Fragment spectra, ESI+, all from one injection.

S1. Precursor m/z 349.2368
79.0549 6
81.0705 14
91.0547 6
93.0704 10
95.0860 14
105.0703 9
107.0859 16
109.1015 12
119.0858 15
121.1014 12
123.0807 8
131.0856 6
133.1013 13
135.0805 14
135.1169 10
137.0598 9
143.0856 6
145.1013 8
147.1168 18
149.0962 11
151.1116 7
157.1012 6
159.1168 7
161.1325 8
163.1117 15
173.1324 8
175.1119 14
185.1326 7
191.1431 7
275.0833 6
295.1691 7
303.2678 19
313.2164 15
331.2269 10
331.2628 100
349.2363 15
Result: Ion formula C21H33O4+; adduct and structure open. (p = 1.00). Retention 10.1 min.
Peaks:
- 349.2363 precursor
- 331.2269 C21H31O3+ (H2O lost)
- 313.2164 C21H29O2+ (2 H2O lost)
- 191.1431 C13H19O+
- 185.1326 C14H17+
- 175.1119 C12H15O+
- 173.1324 C13H17+
- 163.1117 C11H15O+
- 161.1325 C12H17+
- 159.1168 C12H15+
- 157.1012 C12H13+
- 151.1116 C10H15O+
- 149.0962 C10H13O+
- 147.1168 C11H15+
- 145.1013 C11H13+
- 143.0856 C11H11+
- 137.0598 C8H9O2+
- 135.1169 C10H15+
- 135.0805 C9H11O+
- 133.1013 C10H13+
- 131.0856 C10H11+
- 123.0807 C8H11O+
- 121.1014 C9H13+
- 119.0858 C9H11+
- 109.1015 C8H13+
- 107.0859 C8H11+
- 105.0703 C8H9+
- 95.0860 C7H11+
- 93.0704 C7H9+
- 91.0547 C7H7+
- 81.0705 C6H9+
- 79.0549 C6H7+

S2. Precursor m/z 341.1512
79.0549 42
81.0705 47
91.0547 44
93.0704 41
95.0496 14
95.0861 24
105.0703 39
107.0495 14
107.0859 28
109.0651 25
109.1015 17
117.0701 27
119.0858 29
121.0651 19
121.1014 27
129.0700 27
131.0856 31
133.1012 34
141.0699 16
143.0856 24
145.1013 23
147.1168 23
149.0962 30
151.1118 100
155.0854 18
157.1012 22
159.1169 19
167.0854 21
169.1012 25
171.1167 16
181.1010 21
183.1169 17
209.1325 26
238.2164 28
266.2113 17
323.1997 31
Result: By mass alone: 171.1167 C13H15+, 169.1012 C13H13+, 159.1169 C12H15+, 157.1012 C12H13+, 155.0854 C12H11+, 151.1118 C10H15O+, 149.0962 C10H13O+, 147.1168 C11H15+, 145.1013 C11H13+, 143.0856 C11H11+, 141.0699 C11H9+, 133.1012 C10H13+, 131.0856 C10H11+, 129.0700 C10H9+, 121.1014 C9H13+, 121.0651 C8H9O+, 119.0858 C9H11+, 117.0701 C9H9+, 109.1015 C8H13+, 109.0651 C7H9O+, 107.0859 C8H11+, 107.0495 C7H7O+, 105.0703 C8H9+, 95.0861 C7H11+, 95.0496 C6H7O+, 93.0704 C7H9+, 91.0547 C7H7+, 81.0705 C6H9+, 79.0549 C6H7+. Possible markers: 91.0547 (benzyl or tropylium). Ranked ion formulas (unconfirmed): C17H26O5P+ 0.09. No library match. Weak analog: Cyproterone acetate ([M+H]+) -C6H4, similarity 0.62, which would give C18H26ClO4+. Retention 9.8 min.

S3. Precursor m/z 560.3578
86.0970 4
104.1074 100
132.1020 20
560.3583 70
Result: Ranked ion formulas (unconfirmed): C32H50NO7+ 0.89. Assuming C32H50NO7+: assigned ions: 132.1020 C6H14NO2+, 104.1074 C5H14NO+, 86.0970 C5H12N+. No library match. Retention 10.1 min.

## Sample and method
Species named by the depositors: Lingulodinium
Acquired on: Q Exactive
Preparation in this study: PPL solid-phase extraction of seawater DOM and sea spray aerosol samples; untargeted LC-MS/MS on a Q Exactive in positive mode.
Run details: method: positive mode; setting: coastal pier, red tide bloom; material: seawater dissolved organic matter (PPL extracted)
Study: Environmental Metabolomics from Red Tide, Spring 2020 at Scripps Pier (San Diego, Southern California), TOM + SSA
